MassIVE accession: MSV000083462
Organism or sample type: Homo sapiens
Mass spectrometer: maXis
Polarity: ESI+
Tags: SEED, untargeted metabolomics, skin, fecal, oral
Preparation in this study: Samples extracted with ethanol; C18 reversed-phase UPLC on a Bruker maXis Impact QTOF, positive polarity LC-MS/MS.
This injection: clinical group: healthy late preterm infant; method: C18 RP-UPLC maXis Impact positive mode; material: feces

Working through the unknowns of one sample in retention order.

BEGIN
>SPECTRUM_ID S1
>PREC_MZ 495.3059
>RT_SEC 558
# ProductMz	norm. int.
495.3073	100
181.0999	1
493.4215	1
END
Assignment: C29H45NaO3P+; most likely C29H45O3P as [M+Na]+. No structure assigned. Class: Benzene and substituted derivatives. This ion alone may not settle the call. Confidence 0.88.

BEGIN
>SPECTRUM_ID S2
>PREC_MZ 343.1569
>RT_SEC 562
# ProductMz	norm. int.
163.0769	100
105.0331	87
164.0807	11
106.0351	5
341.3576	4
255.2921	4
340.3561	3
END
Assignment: [M+H]+ of C20H22O5; best candidate, uncertain: Di(propylene glycol) dibenzoate, CC(COCC(C)OC(=O)c1ccccc1)OC(=O)c1ccccc1. Class: Benzene and substituted derivatives. Confidence 0.61.
Ranked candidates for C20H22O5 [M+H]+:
  Di(propylene glycol) dibenzoate, CC(COCC(C)OC(=O)c1ccccc1)OC(=O)c1ccccc1: 0.61
  2-(2-benzoyloxypropoxy)propyl benzoate, CC(COC(=O)c1ccccc1)OCC(C)OC(=O)c1ccccc1: 0.11
  3-(3-benzoyloxypropoxy)propyl benzoate, O=C(OCCCOCCCOC(=O)c1ccccc1)c1ccccc1: 0.10
  2-(1-benzoyloxypropan-2-yloxy)propyl benzoate, CC(COC(=O)c1ccccc1)OC(C)COC(=O)c1ccccc1: 0.09
  other: 0.09
Assigned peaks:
  m/z 105.0331 C7H5O+
  m/z 163.0769 C10H11O2+

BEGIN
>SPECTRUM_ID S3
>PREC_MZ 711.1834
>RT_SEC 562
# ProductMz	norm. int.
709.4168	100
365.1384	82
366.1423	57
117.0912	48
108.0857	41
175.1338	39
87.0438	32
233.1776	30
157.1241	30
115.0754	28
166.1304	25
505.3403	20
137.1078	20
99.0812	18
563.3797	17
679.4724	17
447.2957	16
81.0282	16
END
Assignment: By mass alone: 157.1241 C9H17O2+, 87.0438 C4H7O2+. No confident formula. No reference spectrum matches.

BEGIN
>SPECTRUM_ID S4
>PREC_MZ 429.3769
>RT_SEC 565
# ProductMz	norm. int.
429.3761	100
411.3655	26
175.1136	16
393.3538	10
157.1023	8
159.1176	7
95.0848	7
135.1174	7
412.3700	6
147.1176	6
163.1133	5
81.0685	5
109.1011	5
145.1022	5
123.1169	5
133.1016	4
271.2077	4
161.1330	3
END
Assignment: [M+H]+ of C29H48O2; a weak lead is CCC(CCC(C)C1CCC2C3C(=O)C=C4CC(O)CCC4(C)C3CCC12C)C(C)C or something close to it. Class: Steroids and steroid derivatives. Confidence 0.51.
Ranked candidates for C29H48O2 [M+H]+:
  CCC(CCC(C)C1CCC2C3C(=O)C=C4CC(O)CCC4(C)C3CCC12C)C(C)C: 0.24
  6alpha-hydroxystigmast-4-en-3-one, CCC(CCC(C)C1CCC2C3CC(O)C4=CC(=O)CCC4(C)C3CCC12C)C(C)C: 0.10
  CCC(CCC(C)C1CCC2C3C(C=O)=C4CC(O)CCC4(C)C3CCC12C)C(C)C: 0.05
  other: 0.61
Assigned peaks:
  m/z 95.0848 C7H11+
  m/z 109.1011 C8H13+
  m/z 123.1169 C9H15+
  m/z 133.1016 C10H13+
  m/z 135.1174 C10H15+
  m/z 145.1022 C11H13+
  m/z 147.1176 C11H15+
  m/z 157.1023 C12H13+
  m/z 159.1176 C12H15+
  m/z 161.1330 C12H17+
  m/z 163.1133 C11H15O+
  m/z 175.1136 C12H15O+
  m/z 271.2077 C19H27O+
  m/z 393.3538 C29H45+ loss of 2 H2O
  m/z 411.3655 C29H47O+ loss of H2O
  m/z 429.3761 precursor

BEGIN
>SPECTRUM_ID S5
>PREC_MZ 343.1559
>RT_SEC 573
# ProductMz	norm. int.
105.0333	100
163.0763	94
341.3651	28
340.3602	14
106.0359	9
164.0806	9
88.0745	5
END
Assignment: [M+H]+ of C20H22O5; best candidate, uncertain: Di(propylene glycol) dibenzoate, CC(COCC(C)OC(=O)c1ccccc1)OC(=O)c1ccccc1. Class: Benzene and substituted derivatives. Confidence 0.59.
Ranked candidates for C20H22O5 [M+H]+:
  Di(propylene glycol) dibenzoate, CC(COCC(C)OC(=O)c1ccccc1)OC(=O)c1ccccc1: 0.59
  2-(2-benzoyloxypropoxy)propyl benzoate, CC(COC(=O)c1ccccc1)OCC(C)OC(=O)c1ccccc1: 0.11
  3-(3-benzoyloxypropoxy)propyl benzoate, O=C(OCCCOCCCOC(=O)c1ccccc1)c1ccccc1: 0.10
  2-(1-benzoyloxypropan-2-yloxy)propyl benzoate, CC(COC(=O)c1ccccc1)OC(C)COC(=O)c1ccccc1: 0.09
  other: 0.11
Assigned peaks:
  m/z 105.0333 C7H5O+
  m/z 163.0763 C10H11O2+

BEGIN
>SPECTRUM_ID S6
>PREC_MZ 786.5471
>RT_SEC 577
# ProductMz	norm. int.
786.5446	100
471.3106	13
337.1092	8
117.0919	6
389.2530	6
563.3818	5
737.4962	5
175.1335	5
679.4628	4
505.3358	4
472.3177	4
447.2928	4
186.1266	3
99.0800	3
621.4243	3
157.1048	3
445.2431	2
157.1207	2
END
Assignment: Tentative composition C44H78NNaO7P+. This ion alone may not settle the call.

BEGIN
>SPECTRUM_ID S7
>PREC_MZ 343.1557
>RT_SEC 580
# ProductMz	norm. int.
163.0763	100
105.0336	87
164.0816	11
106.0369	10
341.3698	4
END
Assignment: [M+H]+ of C20H22O5; best candidate, uncertain: Di(propylene glycol) dibenzoate, CC(COCC(C)OC(=O)c1ccccc1)OC(=O)c1ccccc1. Class: Benzene and substituted derivatives. Confidence 0.61.
Ranked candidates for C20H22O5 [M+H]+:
  Di(propylene glycol) dibenzoate, CC(COCC(C)OC(=O)c1ccccc1)OC(=O)c1ccccc1: 0.61
  2-(2-benzoyloxypropoxy)propyl benzoate, CC(COC(=O)c1ccccc1)OCC(C)OC(=O)c1ccccc1: 0.11
  3-(3-benzoyloxypropoxy)propyl benzoate, O=C(OCCCOCCCOC(=O)c1ccccc1)c1ccccc1: 0.10
  2-(1-benzoyloxypropan-2-yloxy)propyl benzoate, CC(COC(=O)c1ccccc1)OC(C)COC(=O)c1ccccc1: 0.09
  other: 0.09
Assigned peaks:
  m/z 105.0336 C7H5O+
  m/z 163.0763 C10H11O2+

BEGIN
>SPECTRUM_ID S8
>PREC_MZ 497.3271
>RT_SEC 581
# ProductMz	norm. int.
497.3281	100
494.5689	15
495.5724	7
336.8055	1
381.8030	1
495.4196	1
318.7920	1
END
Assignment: Ion formula C29H46NaO5+; adduct and structure open. This ion alone may not settle the call.

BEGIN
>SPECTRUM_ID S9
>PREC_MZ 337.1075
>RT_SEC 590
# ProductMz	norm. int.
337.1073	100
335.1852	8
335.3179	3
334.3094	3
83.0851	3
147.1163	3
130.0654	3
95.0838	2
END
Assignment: Tentative composition C18H18NaO5+. This scan alone may not settle the call.

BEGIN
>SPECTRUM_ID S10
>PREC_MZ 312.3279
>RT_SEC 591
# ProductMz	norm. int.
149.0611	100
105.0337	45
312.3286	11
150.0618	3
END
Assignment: Tentative composition C20H42NO+. This spectrum alone may not be enough to confirm it. Much of the strong signal is not assigned to this ion.

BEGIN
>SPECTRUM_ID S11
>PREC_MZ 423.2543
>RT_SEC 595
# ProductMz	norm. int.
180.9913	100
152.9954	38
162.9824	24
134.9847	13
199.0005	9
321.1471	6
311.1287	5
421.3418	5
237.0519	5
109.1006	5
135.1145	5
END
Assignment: C20H40O7P+; most likely C20H39O7P as [M+H]+. No structure assigned. This scan alone may not settle the call. Confidence 0.86.
Ranked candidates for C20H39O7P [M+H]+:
  dibutyl 2-dibutoxyphosphorylbutanedioate, CCCCOC(=O)CC(C(=O)OCCCC)P(=O)(OCCCC)OCCCC: 0.30
  (1,4-dioctoxy-1,4-dioxobutan-2-yl)phosphonic acid, CCCCCCCCOC(=O)CC(C(=O)OCCCCCCCC)P(=O)(O)O: 0.11
  other: 0.59
Assigned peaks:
  m/z 109.1006 C8H13+
  m/z 134.9847 C3H4O4P+
  m/z 152.9954 C3H6O5P+
  m/z 180.9913 C4H6O6P+
  m/z 199.0005 C4H8O7P+
  m/z 237.0519 C8H14O6P+
  m/z 311.1287 C12H24O7P+
  m/z 321.1471 C14H26O6P+

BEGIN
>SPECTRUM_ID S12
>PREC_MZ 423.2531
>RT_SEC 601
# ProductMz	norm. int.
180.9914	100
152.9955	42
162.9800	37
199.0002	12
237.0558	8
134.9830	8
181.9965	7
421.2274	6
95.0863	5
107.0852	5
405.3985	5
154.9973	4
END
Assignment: C20H40O7P+; most likely C20H39O7P as [M+H]+. No structure assigned. This scan alone may not settle the call. Confidence 0.86.
Ranked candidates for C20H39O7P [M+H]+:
  dibutyl 2-dibutoxyphosphorylbutanedioate, CCCCOC(=O)CC(C(=O)OCCCC)P(=O)(OCCCC)OCCCC: 0.30
  (1,4-dioctoxy-1,4-dioxobutan-2-yl)phosphonic acid, CCCCCCCCOC(=O)CC(C(=O)OCCCCCCCC)P(=O)(O)O: 0.11
  other: 0.59
Assigned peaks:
  m/z 95.0863 C7H11+
  m/z 107.0852 C8H11+
  m/z 152.9955 C3H6O5P+
  m/z 162.9800 C4H4O5P+
  m/z 180.9914 C4H6O6P+
  m/z 199.0002 C4H8O7P+

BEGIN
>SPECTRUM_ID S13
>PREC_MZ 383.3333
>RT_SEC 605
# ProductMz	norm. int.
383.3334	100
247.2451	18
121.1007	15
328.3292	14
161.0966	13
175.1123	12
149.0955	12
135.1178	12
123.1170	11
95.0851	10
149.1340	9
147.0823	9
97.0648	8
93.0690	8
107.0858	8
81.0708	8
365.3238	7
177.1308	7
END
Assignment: Likely Cholest-4,6-Dien-3-One, CC(C)CCCC(C)C1CCC2C3C=CC4=CC(=O)CCC4(C)C3CCC12C (C27H42O, [M+H]+). Class: Steroids and steroid derivatives. Confidence 0.71.
Ranked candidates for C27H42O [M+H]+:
  Cholest-4,6-Dien-3-One, CC(C)CCCC(C)C1CCC2C3C=CC4=CC(=O)CCC4(C)C3CCC12C: 0.71
  other: 0.29
Assigned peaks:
  m/z 81.0708 C6H9+
  m/z 93.0690 C7H9+
  m/z 95.0851 C7H11+
  m/z 97.0648 C6H9O+
  m/z 107.0858 C8H11+
  m/z 121.1007 C9H13+
  m/z 123.1170 C9H15+
  m/z 135.1178 C10H15+
  m/z 147.0823 C10H11O+
  m/z 149.0955 C10H13O+
  m/z 149.1340 C11H17+
  m/z 161.0966 C11H13O+
  m/z 175.1123 C12H15O+
  m/z 247.2451 C18H31+
  m/z 365.3238 C27H41+ loss of H2O
  m/z 383.3334 precursor

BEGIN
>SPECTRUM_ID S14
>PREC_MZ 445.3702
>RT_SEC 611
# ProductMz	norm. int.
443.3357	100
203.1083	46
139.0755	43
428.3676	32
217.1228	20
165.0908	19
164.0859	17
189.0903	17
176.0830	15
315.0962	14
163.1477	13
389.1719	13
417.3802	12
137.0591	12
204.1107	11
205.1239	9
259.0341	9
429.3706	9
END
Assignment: C29H49O3+; most likely C29H48O3 as [M+H]+. No structure assigned. Class: Prenol lipids. This scan alone may not settle the call. Confidence 0.76.
Ranked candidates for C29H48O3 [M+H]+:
  Cc1c(C)c2c(c(C)c1O)CCC(C)(CCCC(C)CCCC(C)CCCC(C)C=O)O2 (in silico): 0.06
  Cc1c(C)c2c(c(C)c1O)CC(=O)C(C)(CCCC(C)CCCC(C)CCCC(C)C)O2: 0.03
  Cc1c(C)c2c(c(C)c1O)CCC(C)(CCCC(C)CCCC(C)CCCC1(C)CO1)O2 (in silico): 0.03
  other: 0.88
Assigned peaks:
  m/z 137.0591 C8H9O2+
  m/z 139.0755 C8H11O2+
  m/z 163.1477 C12H19+
  m/z 165.0908 C10H13O2+
  m/z 189.0903 C12H13O2+
  m/z 203.1083 C13H15O2+
  m/z 205.1239 C13H17O2+
  m/z 217.1228 C14H17O2+

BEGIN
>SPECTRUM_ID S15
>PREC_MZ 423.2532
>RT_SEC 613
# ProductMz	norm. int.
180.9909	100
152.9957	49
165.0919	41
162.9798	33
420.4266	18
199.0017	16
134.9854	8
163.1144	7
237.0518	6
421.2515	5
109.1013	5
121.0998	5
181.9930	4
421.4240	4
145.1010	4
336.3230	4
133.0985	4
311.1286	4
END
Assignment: C20H40O7P+; most likely C20H39O7P as [M+H]+. No structure assigned. This scan alone may not settle the call. Confidence 0.86.
Ranked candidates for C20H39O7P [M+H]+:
  dibutyl 2-dibutoxyphosphorylbutanedioate, CCCCOC(=O)CC(C(=O)OCCCC)P(=O)(OCCCC)OCCCC: 0.30
  (1,4-dioctoxy-1,4-dioxobutan-2-yl)phosphonic acid, CCCCCCCCOC(=O)CC(C(=O)OCCCCCCCC)P(=O)(O)O: 0.11
  other: 0.59
Assigned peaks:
  m/z 109.1013 C8H13+
  m/z 134.9854 C3H4O4P+
  m/z 145.1010 C11H13+
  m/z 152.9957 C3H6O5P+
  m/z 162.9798 C4H4O5P+
  m/z 165.0919 C10H13O2+
  m/z 180.9909 C4H6O6P+
  m/z 237.0518 C8H14O6P+

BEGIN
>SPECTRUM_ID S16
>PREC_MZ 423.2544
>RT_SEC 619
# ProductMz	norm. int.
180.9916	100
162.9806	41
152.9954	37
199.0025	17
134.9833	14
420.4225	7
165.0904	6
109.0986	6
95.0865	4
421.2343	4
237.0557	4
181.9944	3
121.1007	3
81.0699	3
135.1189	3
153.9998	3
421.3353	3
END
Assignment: C20H40O7P+; most likely C20H39O7P as [M+H]+. No structure assigned. This scan alone may not settle the call. Confidence 0.86.
Ranked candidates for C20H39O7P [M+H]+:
  dibutyl 2-dibutoxyphosphorylbutanedioate, CCCCOC(=O)CC(C(=O)OCCCC)P(=O)(OCCCC)OCCCC: 0.30
  (1,4-dioctoxy-1,4-dioxobutan-2-yl)phosphonic acid, CCCCCCCCOC(=O)CC(C(=O)OCCCCCCCC)P(=O)(O)O: 0.11
  other: 0.59
Assigned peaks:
  m/z 95.0865 C7H11+
  m/z 134.9833 C3H4O4P+
  m/z 152.9954 C3H6O5P+
  m/z 162.9806 C4H4O5P+
  m/z 165.0904 C10H13O2+
  m/z 180.9916 C4H6O6P+

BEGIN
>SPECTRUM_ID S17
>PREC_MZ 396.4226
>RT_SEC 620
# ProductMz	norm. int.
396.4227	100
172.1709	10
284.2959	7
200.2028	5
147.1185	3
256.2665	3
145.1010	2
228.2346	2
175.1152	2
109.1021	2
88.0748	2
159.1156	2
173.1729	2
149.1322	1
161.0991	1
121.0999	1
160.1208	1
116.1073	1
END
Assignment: [M+H]+ of C26H53NO; a weak lead is N-hexadecyldecanamide, CCCCCCCCCCCCCCCCNC(=O)CCCCCCCCC or something close to it. Confidence 0.50.
Ranked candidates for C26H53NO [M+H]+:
  N-hexadecyldecanamide, CCCCCCCCCCCCCCCCNC(=O)CCCCCCCCC: 0.40
  N-octyloctadecanamide, CCCCCCCCCCCCCCCCCC(=O)NCCCCCCCC: 0.15
  16-methyl-N-octylheptadecanamide, CCCCCCCCNC(=O)CCCCCCCCCCCCCCC(C)C: 0.04
  other: 0.41
Assigned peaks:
  m/z 88.0748 C4H10NO+
  m/z 109.1021 C8H13+
  m/z 116.1073 C6H14NO+
  m/z 149.1322 C11H17+
  m/z 172.1709 C10H22NO+
  m/z 200.2028 C12H26NO+
  m/z 228.2346 C14H30NO+
  m/z 256.2665 C16H34NO+
  m/z 284.2959 C18H38NO+
  m/z 396.4227 precursor

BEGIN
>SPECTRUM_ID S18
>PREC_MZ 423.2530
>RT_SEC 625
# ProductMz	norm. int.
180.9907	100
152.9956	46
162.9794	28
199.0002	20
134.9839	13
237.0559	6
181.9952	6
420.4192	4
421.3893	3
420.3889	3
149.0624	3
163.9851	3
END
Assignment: C20H40O7P+; most likely C20H39O7P as [M+H]+. No structure assigned. This scan alone may not settle the call. Confidence 0.86.
Ranked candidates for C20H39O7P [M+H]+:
  dibutyl 2-dibutoxyphosphorylbutanedioate, CCCCOC(=O)CC(C(=O)OCCCC)P(=O)(OCCCC)OCCCC: 0.30
  (1,4-dioctoxy-1,4-dioxobutan-2-yl)phosphonic acid, CCCCCCCCOC(=O)CC(C(=O)OCCCCCCCC)P(=O)(O)O: 0.11
  other: 0.59
Assigned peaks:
  m/z 134.9839 C3H4O4P+
  m/z 152.9956 C3H6O5P+
  m/z 162.9794 C4H4O5P+
  m/z 180.9907 C4H6O6P+
  m/z 199.0002 C4H8O7P+

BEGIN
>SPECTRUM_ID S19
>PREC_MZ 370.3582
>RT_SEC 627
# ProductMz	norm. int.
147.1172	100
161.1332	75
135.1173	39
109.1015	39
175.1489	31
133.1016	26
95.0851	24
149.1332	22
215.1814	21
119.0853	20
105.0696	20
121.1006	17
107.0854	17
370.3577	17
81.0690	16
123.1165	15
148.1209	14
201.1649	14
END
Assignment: C27H45+; most likely C27H48O2 as [M+H-2H2O]+. No structure assigned. Class: Steroids and steroid derivatives. What was isolated is the M+1 isotope of that ion. Confidence 0.75.

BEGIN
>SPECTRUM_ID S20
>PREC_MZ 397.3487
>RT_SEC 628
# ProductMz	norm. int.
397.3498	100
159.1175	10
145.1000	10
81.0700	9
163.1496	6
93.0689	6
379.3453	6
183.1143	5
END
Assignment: Tentative composition C28H45O+. Confidence 0.72.
Assigned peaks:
  m/z 81.0700 C6H9+
  m/z 93.0689 C7H9+
  m/z 159.1175 C12H15+
  m/z 163.1496 C12H19+
  m/z 397.3498 precursor

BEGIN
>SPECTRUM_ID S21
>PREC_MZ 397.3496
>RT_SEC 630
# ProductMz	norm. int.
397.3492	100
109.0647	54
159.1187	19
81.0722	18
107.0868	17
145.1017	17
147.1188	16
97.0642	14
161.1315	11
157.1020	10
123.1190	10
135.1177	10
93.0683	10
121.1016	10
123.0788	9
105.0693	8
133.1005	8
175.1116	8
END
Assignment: C28H45O+; most likely C28H44O as [M+H]+. No structure assigned. Class: Steroids and steroid derivatives. Confidence 0.82.
Ranked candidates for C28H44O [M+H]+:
  CC=C(C)CCCC(C)C1CCC2C3CC=C4CC(=O)CCC4(C)C3CCC12C: 0.09
  C=C(C)C(C)CCC(C)C1CCC2C3CC=C4CC(=O)CCC4(C)C3CCC12C (in silico): 0.07
  Vitamin D2, C=C1CCC(O)CC1=CC=C1CCCC2(C)C1CCC2C(C)C=CC(C)C(C)C: 0.04
  other: 0.80
Assigned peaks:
  m/z 97.0642 C6H9O+
  m/z 105.0693 C8H9+
  m/z 107.0868 C8H11+
  m/z 109.0647 C7H9O+
  m/z 121.1016 C9H13+
  m/z 133.1005 C10H13+
  m/z 135.1177 C10H15+
  m/z 145.1017 C11H13+
  m/z 147.1188 C11H15+
  m/z 157.1020 C12H13+
  m/z 159.1187 C12H15+
  m/z 175.1116 C12H15O+
  m/z 397.3492 precursor

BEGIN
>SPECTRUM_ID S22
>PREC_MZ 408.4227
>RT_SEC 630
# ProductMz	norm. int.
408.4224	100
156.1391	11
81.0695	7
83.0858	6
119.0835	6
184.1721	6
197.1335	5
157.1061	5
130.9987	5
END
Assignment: A weak lead: FA 27:1 amide, C27H53NO, [M+H]+. Confidence 0.54.
Assigned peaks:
  m/z 81.0695 C6H9+
  m/z 83.0858 C6H11+
  m/z 156.1391 C9H18NO+
  m/z 184.1721 C11H22NO+
  m/z 408.4224 precursor

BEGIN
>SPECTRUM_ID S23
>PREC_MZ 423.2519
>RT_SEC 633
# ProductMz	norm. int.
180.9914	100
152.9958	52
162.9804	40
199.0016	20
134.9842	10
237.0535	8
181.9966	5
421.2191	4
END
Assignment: [M+H]+ of C20H39O7P; best candidate, uncertain: dibutyl 2-dibutoxyphosphorylbutanedioate, CCCCOC(=O)CC(C(=O)OCCCC)P(=O)(OCCCC)OCCCC. Class: Organic phosphonic acids and derivatives. Confidence 0.64.
Ranked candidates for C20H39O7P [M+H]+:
  dibutyl 2-dibutoxyphosphorylbutanedioate, CCCCOC(=O)CC(C(=O)OCCCC)P(=O)(OCCCC)OCCCC: 0.64
  other: 0.36
Assigned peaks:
  m/z 134.9842 C3H4O4P+
  m/z 152.9958 C3H6O5P+
  m/z 162.9804 C4H4O5P+
  m/z 180.9914 C4H6O6P+
  m/z 237.0535 C8H14O6P+

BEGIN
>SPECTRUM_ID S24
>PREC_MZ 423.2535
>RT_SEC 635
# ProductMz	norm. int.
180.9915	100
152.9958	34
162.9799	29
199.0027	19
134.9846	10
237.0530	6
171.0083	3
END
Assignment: [M+H]+ of C20H39O7P; best candidate, uncertain: dibutyl 2-dibutoxyphosphorylbutanedioate, CCCCOC(=O)CC(C(=O)OCCCC)P(=O)(OCCCC)OCCCC. This scan alone may not settle the call. Confidence 0.58.
Ranked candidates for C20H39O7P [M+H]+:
  dibutyl 2-dibutoxyphosphorylbutanedioate, CCCCOC(=O)CC(C(=O)OCCCC)P(=O)(OCCCC)OCCCC: 0.58
  other: 0.42
Assigned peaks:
  m/z 134.9846 C3H4O4P+
  m/z 152.9958 C3H6O5P+
  m/z 162.9799 C4H4O5P+
  m/z 180.9915 C4H6O6P+
  m/z 237.0530 C8H14O6P+

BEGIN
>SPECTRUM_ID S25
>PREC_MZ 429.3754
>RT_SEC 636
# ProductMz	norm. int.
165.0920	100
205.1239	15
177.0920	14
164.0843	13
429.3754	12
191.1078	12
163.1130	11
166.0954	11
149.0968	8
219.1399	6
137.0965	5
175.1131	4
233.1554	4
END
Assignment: C29H49O2+; most likely C29H48O2 as [M+H]+. No structure assigned. Confidence 0.74.
Ranked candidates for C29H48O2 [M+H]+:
  C=C(C)CCCC(C)CCCC(C)CCCC1(C)CCc2c(C)c(O)c(C)c(C)c2O1: 0.30
  C=C(C)C(CCC(C)CCCC(C)C)CCC1(C)CCc2c(C)c(O)c(C)c(C)c2O1: 0.03
  other: 0.67
Assigned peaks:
  m/z 137.0965 C9H13O+
  m/z 149.0968 C10H13O+
  m/z 163.1130 C11H15O+
  m/z 165.0920 C10H13O2+
  m/z 175.1131 C12H15O+
  m/z 177.0920 C11H13O2+
  m/z 191.1078 C12H15O2+
  m/z 205.1239 C13H17O2+
  m/z 219.1399 C14H19O2+
  m/z 429.3754 precursor
